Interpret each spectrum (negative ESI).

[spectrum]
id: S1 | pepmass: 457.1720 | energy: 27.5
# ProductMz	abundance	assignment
59.0138	124	C2H3O2-
73.0295	61	C3H5O2-
87.0452	81	C4H7O2-
101.0245	95	C4H5O3-
137.0973	214	C9H13O-
155.1079	998	C9H15O2-
165.0192	58	C8H5O4-
199.0977	999	C10H15O4-
241.1082	237	C12H17O5-
301.1297	179	C14H21O7-
-> Ion formula probably C21H29O11-.

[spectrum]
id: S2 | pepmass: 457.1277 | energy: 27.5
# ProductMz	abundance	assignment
59.0138	115	C2H3O2-
61.9883	43
179.0350	40	C9H7O4-
189.0194	174
201.0196	200
227.0716	64	C14H11O3-
243.0662	63	C14H11O4-
244.0741	320	C14H12O4-•
259.0976	999	C15H15O4-
260.1012	58
-> Ion formula probably C21H26ClO9-.

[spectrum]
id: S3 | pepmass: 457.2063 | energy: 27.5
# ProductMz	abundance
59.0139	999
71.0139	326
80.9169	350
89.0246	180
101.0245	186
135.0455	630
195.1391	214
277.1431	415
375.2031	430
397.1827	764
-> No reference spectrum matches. Formula: undetermined. Mass differences fit C6H12O6 to 277.1431. Low-mass fragments fit 101.0245 C4H5O3-, 89.0246 C3H5O3-, 71.0139 C3H3O2-, 59.0139 C2H3O2-. Often a marker: 89.0246 (lactate); isomers are possible.

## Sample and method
Organism listed for the study: Clematis chinensis
Mass spectrometer: Q Exactive
Title: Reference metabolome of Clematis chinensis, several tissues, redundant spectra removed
